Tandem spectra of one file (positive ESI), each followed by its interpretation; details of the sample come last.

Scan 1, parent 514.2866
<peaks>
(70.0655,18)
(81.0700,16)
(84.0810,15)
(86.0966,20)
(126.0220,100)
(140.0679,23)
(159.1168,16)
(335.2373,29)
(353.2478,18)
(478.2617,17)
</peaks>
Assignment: Ion formula probably C26H44NO7S+. This scan alone may not settle the call. Confidence 0.78. RT 202 s.
Assigned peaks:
m/z 70.0655 C4H8N+
m/z 81.0700 C6H9+
m/z 84.0810 C5H10N+
m/z 86.0966 C5H12N+
m/z 126.0220 C2H8NO3S+
m/z 159.1168 C12H15+
m/z 335.2373 C24H31O+ (loss of C2H13NO6S)
m/z 353.2478 C24H33O2+ (loss of C2H11NO5S)
m/z 478.2617 C26H40NO5S+ (loss of 2 H2O)

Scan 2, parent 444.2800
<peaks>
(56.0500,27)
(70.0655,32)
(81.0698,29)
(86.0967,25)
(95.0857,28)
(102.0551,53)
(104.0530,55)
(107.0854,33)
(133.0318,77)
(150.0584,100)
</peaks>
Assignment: Ion formula probably C19H42NO10+. The call may need more than this one scan. Confidence 0.56. RT 203 s.
Assigned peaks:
m/z 81.0698 C6H9+
m/z 95.0857 C7H11+
m/z 107.0854 C8H11+

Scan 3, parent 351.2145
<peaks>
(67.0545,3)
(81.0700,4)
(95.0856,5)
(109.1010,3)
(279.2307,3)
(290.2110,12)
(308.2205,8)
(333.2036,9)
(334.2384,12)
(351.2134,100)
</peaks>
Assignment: Neutral losses: H2O to 333.2036. Low-mass fragments fit 109.1010 C8H13+, 95.0856 C7H11+, 81.0700 C6H9+, 67.0545 C5H7+. No formula scored well. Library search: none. RT 203 s.

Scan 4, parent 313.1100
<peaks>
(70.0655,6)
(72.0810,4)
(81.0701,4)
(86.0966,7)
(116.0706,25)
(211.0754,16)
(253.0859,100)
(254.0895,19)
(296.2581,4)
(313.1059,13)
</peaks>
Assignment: Ion formula probably C18H17O5+. Confidence 0.63. RT 203 s.
Chance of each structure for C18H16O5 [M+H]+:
Combretastatin D-1, O=C1CCc2ccc(O)c(c2)Oc2ccc(cc2)C2OC2CO1 0.26
O=C1CCc2ccc(O)c(c2)Oc2cccc(c2)C2OC2CO1 0.04
other 0.70
Assigned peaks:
m/z 211.0754 C14H11O2+ (loss of C4H6O3)
m/z 253.0859 C16H13O3+ (loss of C2H4O2)
m/z 313.1059 C18H17O5+ (precursor)

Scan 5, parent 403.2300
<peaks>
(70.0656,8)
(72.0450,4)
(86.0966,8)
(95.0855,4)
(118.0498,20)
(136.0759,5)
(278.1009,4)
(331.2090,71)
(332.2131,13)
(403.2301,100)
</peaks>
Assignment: Low-mass fragments fit 118.0498 C4H8NO3+, 95.0855 C7H11+, 86.0966 C5H12N+, 72.0450 C3H6NO+, 70.0656 C4H8N+. No formula scored well. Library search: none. RT 204 s.

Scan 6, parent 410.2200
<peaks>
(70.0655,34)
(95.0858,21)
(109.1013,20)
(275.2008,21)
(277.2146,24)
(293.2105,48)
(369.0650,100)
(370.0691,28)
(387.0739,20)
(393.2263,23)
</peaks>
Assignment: Ion formula probably C18H36NO7S+. This scan alone may not settle the call. Confidence 0.88. RT 204 s.
Assigned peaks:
m/z 95.0858 C7H11+
m/z 109.1013 C8H13+

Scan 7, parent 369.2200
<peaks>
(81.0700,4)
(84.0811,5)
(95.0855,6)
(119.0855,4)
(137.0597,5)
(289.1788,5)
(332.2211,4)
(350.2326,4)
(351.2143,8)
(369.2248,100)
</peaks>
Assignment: Low-mass fragments fit 119.0855 C9H11+, 95.0855 C7H11+, 84.0811 C5H10N+, 81.0700 C6H9+. Often a marker: 84.0811 (lysine or pipecolate immonium); isomers are possible. No formula scored well. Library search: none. RT 205 s.

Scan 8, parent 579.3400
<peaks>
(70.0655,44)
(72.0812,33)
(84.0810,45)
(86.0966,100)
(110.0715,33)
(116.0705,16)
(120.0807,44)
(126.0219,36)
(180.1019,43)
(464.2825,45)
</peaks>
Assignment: Low-mass fragments fit 120.0807 C8H10N+, 116.0705 C5H10NO2+, 86.0966 C5H12N+, 84.0810 C5H10N+, 72.0812 C4H10N+, 70.0655 C4H8N+. Often a marker: 120.0807 (phenylalanine immonium), 86.0966 (leucine or isoleucine immonium), 84.0810 (lysine or pipecolate immonium); isomers are possible. No formula scored well. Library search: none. RT 205 s.

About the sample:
Sample origin: Mus musculus
Acquired on: Q Exactive
Preparation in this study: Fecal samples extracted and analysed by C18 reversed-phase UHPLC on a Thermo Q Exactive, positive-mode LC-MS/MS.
This injection: treatment: control (no sleep disruption); method: C18 RP UHPLC, Q Exactive, positive mode; material: feces; medium: regular chow diet; latitude and longitude as deposited: 42.06 N, 87.67 W; time: day 2 of sleep disruption; strain: C57BL/6N
Study: ONR MouseStudy
Tags: Sleep Disruption
MassIVE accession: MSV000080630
